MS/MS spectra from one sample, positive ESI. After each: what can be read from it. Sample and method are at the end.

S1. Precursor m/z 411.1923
strong (>30%): 147.044 [C9H7O2+ coumaroyl acylium] 177.055 [C10H9O3+ feruloyl acylium]
medium (5-30%): 72.081 [C4H10N+] 89.107 [C4H13N2+] 145.028 [C9H5O2+] 178.058 235.145 [C13H19N2O2+ (piece *NCCCCNC(=O)C=Cc1ccc(O)cc1)] 265.155 [C14H21N2O3+ (loss of C9H6O2)]
weak (<5%): 117.034 132.133 283.298 288.995
Annotation: [M+H]+ of C23H26N2O5, probably COc1cc(C=CC(=O)NCCCCNC(=O)C=Cc2ccc(O)cc2)ccc1O. Class: Cinnamic acids and derivatives. Retention 206 s.
Candidates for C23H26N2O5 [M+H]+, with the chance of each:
70% COc1cc(C=CC(=O)NCCCCNC(=O)C=Cc2ccc(O)cc2)ccc1O
4% Coumaroyl feruloylputrescine, COc1cc(C=CC(=O)N(CCCCN)C(=O)C=Cc2ccc(O)cc2)ccc1O
26% none of these

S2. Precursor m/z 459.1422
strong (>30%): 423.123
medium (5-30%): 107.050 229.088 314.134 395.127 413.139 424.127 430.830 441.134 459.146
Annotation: Mass differences fit CH2O2 + H2O to 395.127. Low-mass fragments fit 107.050 C7H7O+. Retention 216 s.

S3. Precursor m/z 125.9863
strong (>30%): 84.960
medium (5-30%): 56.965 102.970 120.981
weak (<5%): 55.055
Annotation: Likely calcium adduct ion: CaC3H4NO2+. Retention 207 s.

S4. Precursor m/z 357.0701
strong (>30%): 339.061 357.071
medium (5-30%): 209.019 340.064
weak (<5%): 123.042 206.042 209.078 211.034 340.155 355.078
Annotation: Tentative formulas, best first: C14H19ClNaO7+ 0.17. Retention 203 s.

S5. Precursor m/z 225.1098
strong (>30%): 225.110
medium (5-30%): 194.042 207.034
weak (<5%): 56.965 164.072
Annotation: Ion formula probably C10H18NaO4+. A better scan would help confirm this. Retention 214 s.

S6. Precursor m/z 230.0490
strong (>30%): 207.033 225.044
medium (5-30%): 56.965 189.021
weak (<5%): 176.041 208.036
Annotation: Reads as siloxane background ion. Retention 216 s.

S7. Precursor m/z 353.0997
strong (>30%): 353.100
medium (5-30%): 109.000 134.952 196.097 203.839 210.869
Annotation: Ion formula probably C18H18NaO6+. A better scan would help confirm this. Retention 209 s.

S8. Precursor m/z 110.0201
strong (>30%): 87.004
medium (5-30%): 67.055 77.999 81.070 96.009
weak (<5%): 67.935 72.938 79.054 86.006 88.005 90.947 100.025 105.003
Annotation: Likely magnesium adduct ion: MgC2H4N3O+. A better scan would help confirm this. Retention 206 s.

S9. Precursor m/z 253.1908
strong (>30%): 235.181 [C14H23N2O+ (loss of H2O)] 253.192 [C14H25N2O2+ precursor]
medium (5-30%): 225.092
weak (<5%): 72.081 [C4H10N+ (loss of C10H15NO2)] 149.130 179.085 207.080 207.186 [C13H23N2+ (loss of CH2O2)] 211.075 225.057
Annotation: C14H25N2O2+; most likely C14H24N2O2 as [M+H]+. No structure assigned. Retention 196 s.
Candidates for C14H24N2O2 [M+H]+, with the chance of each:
28% 10-(1-methylimidazol-2-yl)decanoic acid, Cn1ccnc1CCCCCCCCCC(=O)O
72% none of these

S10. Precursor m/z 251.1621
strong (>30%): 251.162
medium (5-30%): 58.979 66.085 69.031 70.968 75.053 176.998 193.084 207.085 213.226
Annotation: Ion formula probably C13H24NaO3+. A better scan would help confirm this. Retention 207 s.

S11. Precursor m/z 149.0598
strong (>30%): 105.034 [C7H5O+ (loss of C2H4O)] 149.060 [C9H9O2+ precursor]
medium (5-30%): 93.070 [C7H9+ (loss of C2O2)] 121.028 [C7H5O2+ (loss of C2H4)] 121.065 [C8H9O+ (loss of CO)] 122.019 125.961
weak (<5%): 77.934 84.904 91.054 [C7H7+ (loss of C2H2O2)] 99.004 103.054 [C8H7+ (loss of CH2O2)] 107.049 [C7H7O+ (loss of C2H2O)] 107.086 116.966 121.101 124.015 130.028 130.120 131.032 131.049 [C9H7O+ (loss of H2O)]
Annotation: C9H9O2+; most likely C9H8O2 as [M+H]+. No structure assigned. Retention 201 s.
Candidates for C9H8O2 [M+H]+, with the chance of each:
5% Cinnamic acid, O=C(O)C=Cc1ccccc1
4% 5-(furan-2-yl)penta-2,4-dienal, O=CC=CC=Cc1ccco1
3% Vinyl benzoate, C=COC(=O)c1ccccc1
88% none of these

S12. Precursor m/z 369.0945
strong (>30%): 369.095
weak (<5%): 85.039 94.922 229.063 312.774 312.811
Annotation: Ion formula probably C18H18NaO7+. A better scan would help confirm this. Retention 199 s.

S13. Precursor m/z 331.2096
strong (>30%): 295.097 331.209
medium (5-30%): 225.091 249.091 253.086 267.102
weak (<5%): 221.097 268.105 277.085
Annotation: Composition C15H32NaO6+; not identified further. Another ion of the same compound would help confirm this. Retention 205 s.

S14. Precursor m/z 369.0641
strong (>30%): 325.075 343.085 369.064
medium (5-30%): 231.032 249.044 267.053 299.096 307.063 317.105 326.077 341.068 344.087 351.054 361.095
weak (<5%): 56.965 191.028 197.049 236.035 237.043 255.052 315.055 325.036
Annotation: Reads as metal adduct ion. Retention 202 s.

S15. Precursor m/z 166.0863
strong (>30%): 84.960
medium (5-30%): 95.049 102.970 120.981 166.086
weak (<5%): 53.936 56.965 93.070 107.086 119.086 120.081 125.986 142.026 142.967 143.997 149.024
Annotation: Composition C9H12NO2+; not identified further. Some main peaks are unassigned, so the spectrum may be mixed. Retention 211 s.

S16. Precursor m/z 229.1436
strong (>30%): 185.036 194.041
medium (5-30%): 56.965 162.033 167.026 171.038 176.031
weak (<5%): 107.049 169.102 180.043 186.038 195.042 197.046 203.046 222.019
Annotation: Ion formula probably C12H21O4+. Another ion of the same compound would help confirm this. Some main peaks are unassigned, so the spectrum may be mixed. Retention 202 s.

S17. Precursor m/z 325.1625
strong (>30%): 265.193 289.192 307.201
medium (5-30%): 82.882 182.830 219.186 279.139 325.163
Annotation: Ion formula probably C15H26NaO6+. A better scan would help confirm this. Retention 197 s.

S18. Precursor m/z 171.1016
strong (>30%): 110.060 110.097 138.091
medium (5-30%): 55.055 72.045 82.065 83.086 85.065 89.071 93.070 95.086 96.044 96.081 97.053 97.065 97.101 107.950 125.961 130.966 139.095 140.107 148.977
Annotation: C9H15O3+; most likely C9H14O3 as [M+H]+. No structure assigned. Some main peaks are unassigned, so the spectrum may be mixed. Retention 193 s.

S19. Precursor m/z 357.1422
strong (>30%): 281.126 [C15H18N2NaO2+ (loss of C2H4O3)] 325.116 [C16H18N2NaO4+ (loss of CH4O)] 357.142 [C17H22N2NaO5+ precursor]
medium (5-30%): 326.120
weak (<5%): 282.129 299.136
Annotation: C17H22N2NaO5+; most likely C17H22N2O5 as [M+Na]+. No structure assigned. Class: Carboxylic acids and derivatives. Retention 214 s.

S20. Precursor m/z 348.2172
strong (>30%): 230.154 [C15H20NO+ (loss of C5H10O3)] 348.217 [C20H30NO4+ precursor]
medium (5-30%): 55.055 [C4H7+] 101.060 [C5H9O2+] 248.165 [C15H22NO2+ (loss of C5H8O2)] 295.097
weak (<5%): 53.944 78.030 83.049 [C5H7O+] 118.065 [C8H8N+] 189.778 202.159 [C14H20N+ (loss of C6H10O4)] 225.092 231.158 249.168 253.087 267.102 271.143 296.100 313.108 317.151
Annotation: Ion formula probably C20H30NO4+. Retention 209 s.
Candidates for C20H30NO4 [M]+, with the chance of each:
13% O=C(O)CCCCCCCC=Cc1cccc[n+]1CCCCC(=O)O (in silico)
4% O=C(O)CCCCCCCC=Cc1ccc[n+](CCCCC(=O)O)c1 (in silico)
83% none of these

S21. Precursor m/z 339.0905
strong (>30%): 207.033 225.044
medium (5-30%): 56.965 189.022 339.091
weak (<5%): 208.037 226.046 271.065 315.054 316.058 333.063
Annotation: Reads as siloxane background ion. Retention 215 s.

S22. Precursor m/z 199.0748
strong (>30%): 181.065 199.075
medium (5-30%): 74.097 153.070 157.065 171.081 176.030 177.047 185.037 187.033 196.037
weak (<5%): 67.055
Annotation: Mass differences fit H2O to 181.065, CO to 171.081, C2H2O to 157.065, CH2O2 to 153.070. Low-mass fragments fit 74.097 C4H12N+. Retention 203 s.

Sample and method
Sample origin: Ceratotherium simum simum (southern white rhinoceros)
Acquired on: Q Exactive
Sample metadata: extract: methanol-water (1:1); health: healthy; method: C18 reverse phase, positive ESI, Q Exactive; sex: male; material: feces
Data set: SD Zoo - Rhino fecal samples 2019
Keywords: Rhino, fecal
